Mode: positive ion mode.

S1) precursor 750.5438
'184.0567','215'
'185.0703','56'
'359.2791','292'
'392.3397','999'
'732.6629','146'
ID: Tentative composition C43H77NO7P+. A better scan would help confirm this. Eluted at 21.0 min.

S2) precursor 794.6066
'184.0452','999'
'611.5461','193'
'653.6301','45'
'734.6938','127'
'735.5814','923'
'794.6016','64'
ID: Tentative composition C46H85NO7P+. A better scan would help confirm this. Eluted at 20.2 min.

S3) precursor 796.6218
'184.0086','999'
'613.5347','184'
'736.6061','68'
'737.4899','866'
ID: Tentatively the lipid PC 38:2 (C46H88NO8P, [M+H-H2O]+). Eluted at 21.0 min.

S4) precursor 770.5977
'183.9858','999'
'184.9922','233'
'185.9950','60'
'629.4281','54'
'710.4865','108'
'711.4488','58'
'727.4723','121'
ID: Tentative composition C44H83NO7P+. What was isolated is the M+2 isotope of that ion. Eluted at 20.2 min.

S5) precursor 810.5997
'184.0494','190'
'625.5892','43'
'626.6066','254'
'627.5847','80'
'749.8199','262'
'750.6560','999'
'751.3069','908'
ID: Tentative composition C46H85NO8P+. A better scan would help confirm this. Some main peaks are unassigned, so the spectrum may be mixed. Eluted at 20.8 min.

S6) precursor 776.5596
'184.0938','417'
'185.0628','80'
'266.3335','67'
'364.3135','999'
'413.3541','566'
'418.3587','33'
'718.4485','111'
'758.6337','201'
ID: Likely the lipid PE 40:5 (C45H80NO8P, [M+H-H2O]+). A better scan would help confirm this. Eluted at 21.0 min.

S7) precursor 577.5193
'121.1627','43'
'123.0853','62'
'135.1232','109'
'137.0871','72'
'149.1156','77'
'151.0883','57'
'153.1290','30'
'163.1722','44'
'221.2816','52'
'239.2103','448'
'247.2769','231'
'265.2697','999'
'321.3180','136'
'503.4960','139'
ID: Ion formula C37H69O4+; adduct and structure open. A better scan would help confirm this. Some main peaks are unassigned, so the spectrum may be mixed. Eluted at 21.0 min.

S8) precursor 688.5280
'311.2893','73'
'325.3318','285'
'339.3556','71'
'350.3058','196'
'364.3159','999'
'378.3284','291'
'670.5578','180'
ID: Ion formula C38H75NO7P+; adduct and structure open. A better scan would help confirm this. Eluted at 21.1 min.

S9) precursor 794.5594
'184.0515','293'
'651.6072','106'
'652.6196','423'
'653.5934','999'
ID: Tentative composition C45H79NO8P+. What was isolated is the M+2 isotope of that ion. Eluted at 20.8 min.

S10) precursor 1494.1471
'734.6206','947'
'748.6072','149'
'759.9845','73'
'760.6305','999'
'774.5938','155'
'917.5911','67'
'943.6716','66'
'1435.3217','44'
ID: Tentative composition C80H164N2NaO16P2+. Another ion of the same compound would help confirm this. Some main peaks are unassigned, so the spectrum may be mixed. Eluted at 20.4 min.

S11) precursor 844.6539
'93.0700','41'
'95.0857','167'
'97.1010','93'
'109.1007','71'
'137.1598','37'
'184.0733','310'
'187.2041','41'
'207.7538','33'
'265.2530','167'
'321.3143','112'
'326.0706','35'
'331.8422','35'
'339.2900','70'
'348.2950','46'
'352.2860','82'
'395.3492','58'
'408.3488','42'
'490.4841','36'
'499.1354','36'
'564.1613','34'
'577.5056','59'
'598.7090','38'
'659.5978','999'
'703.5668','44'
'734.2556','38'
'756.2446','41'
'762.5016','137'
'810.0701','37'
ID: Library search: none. No confident formula. Low-mass fragments fit 97.1010 C7H13+, 95.0857 C7H11+. Eluted at 21.1 min.

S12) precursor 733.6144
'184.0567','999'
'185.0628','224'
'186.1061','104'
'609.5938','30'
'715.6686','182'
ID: Tentative composition C41H84N2O6P+. What was isolated is the M+2 isotope of that ion. Eluted at 20.6 min.

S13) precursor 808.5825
'146.9820','999' [C2H5NaO4P+]
'184.0737','56'
'265.2530','46' [C18H33O+]
'467.2539','70' [C23H41NaO6P+]
'603.5356','443'
'625.5176','774'
'749.5103','244' [C41H75NaO8P+ (C3H9N lost)]
'808.5842','102' [C44H84NNaO8P+ (precursor)]
ID: Ion formula C44H84NNaO8P+; adduct and structure open. Eluted at 20.9 min.

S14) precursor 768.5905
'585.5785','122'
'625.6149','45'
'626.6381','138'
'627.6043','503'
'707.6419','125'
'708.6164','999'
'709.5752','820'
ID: Tentative composition C44H83NO7P+. Eluted at 20.1 min.

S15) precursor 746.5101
'95.0857','41' [C7H11+]
'97.0649','34'
'120.9663','256'
'121.1014','31'
'145.9980','74' [C2H6NNaO3P+]
'164.0087','408' [C2H8NNaO4P+]
'184.0737','999'
'185.0773','152'
'186.0780','41'
'279.2688','135' [C19H35O+]
'386.2437','38'
'417.2386','47' [C19H39NaO6P+]
'463.2228','186' [C23H37NaO6P+]
'583.5099','76' [C39H67O3+]
'605.4916','368' [C39H66NaO3+]
'623.5019','51'
'703.4687','527' [C39H69NaO7P+ (C2H5N lost)]
'746.5083','60' [C41H74NNaO7P+ (precursor)]
ID: Tentative composition C41H74NNaO7P+. Eluted at 20.3 min.

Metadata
Organism or sample type: Homo sapiens
MS platform: LTQ Orbitrap Velos
Strain: HEK293T
Treatment: viral protein NSP4 plasmid
Time: 48 h
Material: cells
Study: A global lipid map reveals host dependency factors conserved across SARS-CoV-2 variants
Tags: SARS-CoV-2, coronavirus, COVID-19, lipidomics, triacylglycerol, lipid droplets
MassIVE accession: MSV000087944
